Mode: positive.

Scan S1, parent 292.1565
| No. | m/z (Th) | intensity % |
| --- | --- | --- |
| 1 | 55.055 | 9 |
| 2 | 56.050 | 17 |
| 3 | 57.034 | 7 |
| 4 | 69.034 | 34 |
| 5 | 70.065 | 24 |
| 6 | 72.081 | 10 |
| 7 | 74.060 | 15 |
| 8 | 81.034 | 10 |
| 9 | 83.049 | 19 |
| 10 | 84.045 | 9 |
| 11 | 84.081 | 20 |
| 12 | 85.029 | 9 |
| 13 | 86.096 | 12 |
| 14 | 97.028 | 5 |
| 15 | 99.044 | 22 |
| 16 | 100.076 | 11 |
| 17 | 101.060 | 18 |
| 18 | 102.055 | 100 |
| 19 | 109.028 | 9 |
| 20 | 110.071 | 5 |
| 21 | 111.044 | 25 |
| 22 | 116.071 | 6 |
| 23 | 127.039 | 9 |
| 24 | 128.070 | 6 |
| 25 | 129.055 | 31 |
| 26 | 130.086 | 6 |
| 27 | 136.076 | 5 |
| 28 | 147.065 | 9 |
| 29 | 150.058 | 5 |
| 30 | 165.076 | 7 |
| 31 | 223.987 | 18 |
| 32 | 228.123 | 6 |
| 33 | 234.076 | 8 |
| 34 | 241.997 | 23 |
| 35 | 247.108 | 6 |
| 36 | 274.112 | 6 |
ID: Candidate ion formulas, none certain: C13H26NO4S+ (90% of fragment height). Fragments with one fitting formula: 116.071 C5H10NO2+, 102.055 C4H8NO2+, 86.096 C5H12N+, 85.029 C4H5O2+, 84.081 C5H10N+, 84.045 C4H6NO+, 74.060 C3H8NO+, 72.081 C4H10N+, 70.065 C4H8N+, 57.034 C3H5O+, 56.050 C3H6N+, 55.055 C4H7+. Often a marker: 84.081 (lysine or pipecolate immonium), 70.065 (proline immonium); isomers are possible. Observed at 0.5 min.

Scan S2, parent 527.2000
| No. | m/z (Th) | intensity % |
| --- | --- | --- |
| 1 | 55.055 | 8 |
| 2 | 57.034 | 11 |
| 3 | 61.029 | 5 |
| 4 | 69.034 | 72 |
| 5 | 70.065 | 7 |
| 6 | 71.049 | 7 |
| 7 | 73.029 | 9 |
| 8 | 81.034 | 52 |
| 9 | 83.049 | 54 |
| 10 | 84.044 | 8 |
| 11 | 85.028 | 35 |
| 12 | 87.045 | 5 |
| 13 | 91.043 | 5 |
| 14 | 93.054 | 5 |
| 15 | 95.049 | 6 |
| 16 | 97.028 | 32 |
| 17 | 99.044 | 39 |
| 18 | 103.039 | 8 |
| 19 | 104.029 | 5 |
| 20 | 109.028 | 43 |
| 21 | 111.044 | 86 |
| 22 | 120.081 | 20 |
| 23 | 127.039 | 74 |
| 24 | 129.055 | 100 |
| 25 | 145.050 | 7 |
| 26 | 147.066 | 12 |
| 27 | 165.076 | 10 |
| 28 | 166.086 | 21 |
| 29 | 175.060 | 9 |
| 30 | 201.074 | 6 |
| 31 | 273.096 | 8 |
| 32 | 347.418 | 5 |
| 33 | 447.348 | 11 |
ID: Fragments with one fitting formula: 120.081 C8H10N+, 103.039 C4H7O3+, 93.054 C3H9O3+, 87.045 C4H7O2+, 85.028 C4H5O2+, 84.044 C4H6NO+, 73.029 C3H5O2+, 70.065 C4H8N+, 61.029 C2H5O2+, 57.034 C3H5O+, 55.055 C4H7+. Often a marker: 120.081 (phenylalanine immonium); isomers are possible. Observed at 0.6 min.

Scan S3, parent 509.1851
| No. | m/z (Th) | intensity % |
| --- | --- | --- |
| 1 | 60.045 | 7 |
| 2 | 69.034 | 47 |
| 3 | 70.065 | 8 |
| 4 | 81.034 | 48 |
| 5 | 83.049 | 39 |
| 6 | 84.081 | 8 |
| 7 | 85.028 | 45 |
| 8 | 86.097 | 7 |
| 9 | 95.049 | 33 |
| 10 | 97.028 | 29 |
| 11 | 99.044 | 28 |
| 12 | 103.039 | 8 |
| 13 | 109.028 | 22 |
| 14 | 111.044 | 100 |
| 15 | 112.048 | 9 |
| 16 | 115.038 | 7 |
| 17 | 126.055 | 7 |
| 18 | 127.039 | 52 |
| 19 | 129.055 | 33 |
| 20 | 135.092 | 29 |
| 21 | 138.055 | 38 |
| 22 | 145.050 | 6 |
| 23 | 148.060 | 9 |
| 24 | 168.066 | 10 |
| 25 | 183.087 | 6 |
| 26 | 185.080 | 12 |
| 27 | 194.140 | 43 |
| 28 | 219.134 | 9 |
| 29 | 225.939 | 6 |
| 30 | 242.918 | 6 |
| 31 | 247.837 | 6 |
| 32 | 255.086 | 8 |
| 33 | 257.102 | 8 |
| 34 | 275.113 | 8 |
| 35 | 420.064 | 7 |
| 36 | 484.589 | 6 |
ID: Ion C21H33O14+, likely [M+H]+ of C21H32O14; structure open. Another ion of the same compound would help confirm this. Observed at 0.6 min.
Peak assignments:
69.034 C4H5O+
81.034 C5H5O+
83.049 C5H7O+
85.028 C4H5O2+
95.049 C6H7O+
97.028 C5H5O2+
99.044 C5H7O2+
103.039 C4H7O3+
109.028 C6H5O2+
111.044 C6H7O2+
115.038 C5H7O3+
127.039 C6H7O3+
129.055 C6H9O3+
145.050 C6H9O4+
183.087 C6H15O6+
185.080 C9H13O4+
255.086 C12H15O6+
257.102 C12H17O6+
275.113 C12H19O7+

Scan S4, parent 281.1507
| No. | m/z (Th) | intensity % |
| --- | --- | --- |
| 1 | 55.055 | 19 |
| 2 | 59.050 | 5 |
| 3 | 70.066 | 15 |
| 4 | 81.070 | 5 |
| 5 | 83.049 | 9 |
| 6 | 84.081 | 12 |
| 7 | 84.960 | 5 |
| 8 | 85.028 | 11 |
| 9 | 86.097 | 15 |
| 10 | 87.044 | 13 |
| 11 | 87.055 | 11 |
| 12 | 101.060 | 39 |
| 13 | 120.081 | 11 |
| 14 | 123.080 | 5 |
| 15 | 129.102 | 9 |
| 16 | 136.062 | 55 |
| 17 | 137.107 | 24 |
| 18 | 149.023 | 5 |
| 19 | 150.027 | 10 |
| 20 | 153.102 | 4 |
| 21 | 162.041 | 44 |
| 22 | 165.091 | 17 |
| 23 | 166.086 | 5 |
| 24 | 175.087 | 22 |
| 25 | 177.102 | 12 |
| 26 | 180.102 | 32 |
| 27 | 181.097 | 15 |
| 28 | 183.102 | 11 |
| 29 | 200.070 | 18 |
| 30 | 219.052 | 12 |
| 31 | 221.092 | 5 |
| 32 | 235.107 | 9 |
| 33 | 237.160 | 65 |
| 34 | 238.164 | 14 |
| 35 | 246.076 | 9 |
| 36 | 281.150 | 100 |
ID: Ion formula probably C14H21N2O4+. This scan alone may not settle the call. Observed at 0.9 min.
Peak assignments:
55.055 C4H7+
59.050 C3H7O+
70.066 C4H8N+
81.070 C6H9+
83.049 C5H7O+
84.081 C5H10N+
85.028 C4H5O2+
86.097 C5H12N+
87.044 C4H7O2+
87.055 C3H7N2O+
101.060 C5H9O2+
120.081 C8H10N+
123.080 C8H11O+
129.102 C6H13N2O+
137.107 C8H13N2+
149.023 C8H5O3+
153.102 C8H13N2O+
165.091 C10H13O2+
166.086 C9H12NO2+
175.087 C10H11N2O+
177.102 C10H13N2O+
180.102 C10H14NO2+
181.097 C9H13N2O2+
183.102 C10H15O3+
200.070 C12H10NO2+
221.092 C11H13N2O3+
235.107 C12H15N2O3+
237.160 C13H21N2O2+
281.150 C14H21N2O4+ (precursor)

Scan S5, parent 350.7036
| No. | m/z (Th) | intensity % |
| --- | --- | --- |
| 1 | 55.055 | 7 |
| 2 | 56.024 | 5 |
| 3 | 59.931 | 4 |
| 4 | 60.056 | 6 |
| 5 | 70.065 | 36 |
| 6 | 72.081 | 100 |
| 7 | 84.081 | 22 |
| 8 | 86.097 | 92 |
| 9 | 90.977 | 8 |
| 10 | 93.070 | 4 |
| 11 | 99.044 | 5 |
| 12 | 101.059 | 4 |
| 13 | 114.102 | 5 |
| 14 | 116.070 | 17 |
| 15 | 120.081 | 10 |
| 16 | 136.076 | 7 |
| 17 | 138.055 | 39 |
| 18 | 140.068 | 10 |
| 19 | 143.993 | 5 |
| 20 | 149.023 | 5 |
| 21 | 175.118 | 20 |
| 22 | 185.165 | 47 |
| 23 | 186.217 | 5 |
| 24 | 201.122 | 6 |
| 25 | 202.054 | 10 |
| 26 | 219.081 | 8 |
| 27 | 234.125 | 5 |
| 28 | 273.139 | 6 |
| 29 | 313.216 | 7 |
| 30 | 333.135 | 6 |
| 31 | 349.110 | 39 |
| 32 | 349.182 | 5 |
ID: Fragments with one fitting formula: 120.081 C8H10N+, 116.070 C5H10NO2+, 114.102 C5H12N3+, 86.097 C5H12N+, 84.081 C5H10N+, 72.081 C4H10N+, 70.065 C4H8N+, 55.055 C4H7+. Often a marker: 86.097 (leucine or isoleucine immonium), 84.081 (lysine or pipecolate immonium), 70.065 (proline immonium); isomers are possible. Observed at 1.0 min.

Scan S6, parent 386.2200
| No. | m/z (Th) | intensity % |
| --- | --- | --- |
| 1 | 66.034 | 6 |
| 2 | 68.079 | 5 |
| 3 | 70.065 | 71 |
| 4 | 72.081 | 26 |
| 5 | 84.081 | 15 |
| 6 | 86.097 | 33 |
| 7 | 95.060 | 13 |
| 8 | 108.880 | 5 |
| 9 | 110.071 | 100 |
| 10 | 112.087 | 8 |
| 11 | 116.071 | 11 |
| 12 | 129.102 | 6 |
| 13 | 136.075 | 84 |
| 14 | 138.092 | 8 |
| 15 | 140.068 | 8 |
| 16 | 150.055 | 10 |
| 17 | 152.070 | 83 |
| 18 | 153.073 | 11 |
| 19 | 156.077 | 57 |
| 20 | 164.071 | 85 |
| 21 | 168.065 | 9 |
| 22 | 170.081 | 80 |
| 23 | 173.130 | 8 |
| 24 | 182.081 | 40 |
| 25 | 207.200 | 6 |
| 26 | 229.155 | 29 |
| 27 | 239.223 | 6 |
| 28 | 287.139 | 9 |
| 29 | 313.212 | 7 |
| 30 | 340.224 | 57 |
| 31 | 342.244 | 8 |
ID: Fragments with one fitting formula: 138.092 C8H12NO+, 116.071 C5H10NO2+, 95.060 C5H7N2+, 86.097 C5H12N+, 84.081 C5H10N+, 72.081 C4H10N+, 70.065 C4H8N+, 66.034 C4H4N+. Often a marker: 86.097 (leucine or isoleucine immonium), 70.065 (proline immonium); isomers are possible. Observed at 1.5 min.

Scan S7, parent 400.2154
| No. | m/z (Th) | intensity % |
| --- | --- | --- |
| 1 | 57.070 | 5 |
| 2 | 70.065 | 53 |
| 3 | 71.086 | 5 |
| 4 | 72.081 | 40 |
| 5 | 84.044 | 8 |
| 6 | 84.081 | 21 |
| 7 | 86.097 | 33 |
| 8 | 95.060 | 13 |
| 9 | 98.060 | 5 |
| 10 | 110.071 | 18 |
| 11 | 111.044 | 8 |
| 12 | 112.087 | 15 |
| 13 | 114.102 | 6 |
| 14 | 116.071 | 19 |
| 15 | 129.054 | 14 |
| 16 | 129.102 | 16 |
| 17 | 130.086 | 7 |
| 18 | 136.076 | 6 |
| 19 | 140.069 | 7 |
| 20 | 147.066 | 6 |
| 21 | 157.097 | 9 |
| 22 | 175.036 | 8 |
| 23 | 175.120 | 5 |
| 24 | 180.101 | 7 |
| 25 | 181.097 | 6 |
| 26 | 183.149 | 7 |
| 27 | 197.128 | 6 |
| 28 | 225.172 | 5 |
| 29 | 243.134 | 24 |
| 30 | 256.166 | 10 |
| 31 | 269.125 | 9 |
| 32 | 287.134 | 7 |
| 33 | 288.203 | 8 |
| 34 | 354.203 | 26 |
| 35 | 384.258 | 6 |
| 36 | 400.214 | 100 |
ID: Fragments with one fitting formula: 136.076 C8H10NO+, 116.071 C5H10NO2+, 95.060 C5H7N2+, 86.097 C5H12N+, 84.081 C5H10N+, 84.044 C4H6NO+, 72.081 C4H10N+, 71.086 C5H11+, 70.065 C4H8N+, 57.070 C4H9+. Often a marker: 86.097 (leucine or isoleucine immonium), 84.081 (lysine or pipecolate immonium), 70.065 (proline immonium); isomers are possible. Observed at 1.7 min.

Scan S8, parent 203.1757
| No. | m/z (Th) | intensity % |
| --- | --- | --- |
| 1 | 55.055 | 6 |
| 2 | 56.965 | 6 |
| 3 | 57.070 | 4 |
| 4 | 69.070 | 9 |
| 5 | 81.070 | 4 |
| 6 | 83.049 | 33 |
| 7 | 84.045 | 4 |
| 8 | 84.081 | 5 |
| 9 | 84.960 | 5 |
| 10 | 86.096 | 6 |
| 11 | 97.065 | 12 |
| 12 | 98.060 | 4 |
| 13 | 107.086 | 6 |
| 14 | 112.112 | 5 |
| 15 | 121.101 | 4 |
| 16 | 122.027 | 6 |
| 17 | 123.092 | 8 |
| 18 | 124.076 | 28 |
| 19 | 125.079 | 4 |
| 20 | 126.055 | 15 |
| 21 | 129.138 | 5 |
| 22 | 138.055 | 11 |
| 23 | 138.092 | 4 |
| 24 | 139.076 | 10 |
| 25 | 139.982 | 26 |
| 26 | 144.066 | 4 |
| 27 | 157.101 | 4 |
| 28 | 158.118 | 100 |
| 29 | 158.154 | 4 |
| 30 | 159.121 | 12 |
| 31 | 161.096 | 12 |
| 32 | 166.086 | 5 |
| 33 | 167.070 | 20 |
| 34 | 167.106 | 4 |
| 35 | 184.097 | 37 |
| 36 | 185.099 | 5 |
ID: Composition C10H23N2O2+; not identified further. Observed at 1.8 min.

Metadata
Source: Rattus norvegicus
Acquired on: Q Exactive
Run details: material: feces
Dataset: ONR RatStudy
